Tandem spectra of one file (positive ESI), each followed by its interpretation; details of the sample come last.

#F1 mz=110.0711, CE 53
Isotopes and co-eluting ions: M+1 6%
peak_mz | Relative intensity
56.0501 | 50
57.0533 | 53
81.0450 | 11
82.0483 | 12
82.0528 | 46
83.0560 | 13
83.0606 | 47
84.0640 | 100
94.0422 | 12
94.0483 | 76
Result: The ion is C5H8N3+. May be an in-source fragment. Much of the strong signal is not assigned to this ion. Retention 16.1 min.

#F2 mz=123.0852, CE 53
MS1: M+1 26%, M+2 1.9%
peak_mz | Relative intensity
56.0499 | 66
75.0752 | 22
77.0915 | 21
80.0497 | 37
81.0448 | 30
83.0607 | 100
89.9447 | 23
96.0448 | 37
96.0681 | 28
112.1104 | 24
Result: Formula: undetermined. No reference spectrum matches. Retention 16.2 min.

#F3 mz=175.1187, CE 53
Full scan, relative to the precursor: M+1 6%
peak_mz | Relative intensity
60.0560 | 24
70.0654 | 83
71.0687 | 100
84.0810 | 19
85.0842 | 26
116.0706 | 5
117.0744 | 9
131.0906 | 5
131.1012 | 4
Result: The ion is C6H15N4O2+. (p = 1.00). Retention 16.4 min.
Assigned peaks: 116.0706 = C5H10NO2+ | 84.0810 = C5H10N+ | 70.0654 = C4H8N+

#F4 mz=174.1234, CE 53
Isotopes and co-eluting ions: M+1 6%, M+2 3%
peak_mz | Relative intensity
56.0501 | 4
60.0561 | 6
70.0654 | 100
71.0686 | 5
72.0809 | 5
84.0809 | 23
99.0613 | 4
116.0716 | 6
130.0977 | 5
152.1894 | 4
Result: [M+H]+ of C7H15N3O2; best candidate, uncertain: NIO, CC(=N)NCCCC(N)C(=O)O. (p = 0.59). Retention 16.2 min.
Assigned peaks: 130.0977 = C5H12N3O+ | 116.0716 = C5H10NO2+ | 84.0809 = C5H10N+ | 72.0809 = C4H10N+ | 70.0654 = C4H8N+ | 56.0501 = C3H6N+
Ranked candidates for C7H15N3O2 [M+H]+: 0.59 NIO, CC(=N)NCCCC(N)C(=O)O | 0.03 5-amino-2-(2-aminoethylideneamino)pentanoic acid, NCC=NC(CCCN)C(=O)O | 0.38 other

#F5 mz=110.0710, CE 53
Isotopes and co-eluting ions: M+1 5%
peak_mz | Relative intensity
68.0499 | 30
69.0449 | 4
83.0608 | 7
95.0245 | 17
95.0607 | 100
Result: The ion is C5H8N3+. May be an in-source fragment. Retention 16.1 min.

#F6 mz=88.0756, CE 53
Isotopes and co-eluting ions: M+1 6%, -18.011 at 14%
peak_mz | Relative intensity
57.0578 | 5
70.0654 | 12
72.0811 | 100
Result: Ion C4H10NO+, likely [M+H]+ of C4H9NO; structure open. Retention 16.3 min.

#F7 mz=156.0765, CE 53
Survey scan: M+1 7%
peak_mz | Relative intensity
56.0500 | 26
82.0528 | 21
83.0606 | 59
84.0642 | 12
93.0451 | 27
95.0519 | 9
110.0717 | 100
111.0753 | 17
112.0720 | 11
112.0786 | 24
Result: [M+H]+ of C6H9N3O2, probably histidine, NC(Cc1c[nH]cn1)C(=O)O. (p = 0.79). Retention 16.1 min.
Assigned peaks: 110.0717 = C5H8N3+ histidine immonium | 93.0451 = C5H5N2+ | 83.0606 = C4H7N2+ | 56.0500 = C3H6N+
Ranked candidates for C6H9N3O2 [M+H]+: 0.79 histidine, NC(Cc1c[nH]cn1)C(=O)O | 0.08 [2-amino-2-(1H-imidazol-5-yl)ethyl] formate, NC(COC=O)c1cnc[nH]1 | 0.13 other

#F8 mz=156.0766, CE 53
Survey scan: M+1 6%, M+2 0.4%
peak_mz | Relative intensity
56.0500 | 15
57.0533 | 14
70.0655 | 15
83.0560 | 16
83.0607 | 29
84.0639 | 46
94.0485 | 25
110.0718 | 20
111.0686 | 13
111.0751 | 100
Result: The ion is C6H10N3O2+. Much of the strong signal is not assigned to this ion. Retention 16.0 min.

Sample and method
Organism or sample type: Rattus norvegicus
MS platform: Thermo Q Exactive Orbitrap
Study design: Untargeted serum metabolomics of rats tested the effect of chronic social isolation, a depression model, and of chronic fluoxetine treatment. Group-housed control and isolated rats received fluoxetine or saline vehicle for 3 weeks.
This injection: health: control (group housed); treatment: fluoxetine; time: 3 weeks treatment; dose: 15 mg/kg/day; material: serum
Project: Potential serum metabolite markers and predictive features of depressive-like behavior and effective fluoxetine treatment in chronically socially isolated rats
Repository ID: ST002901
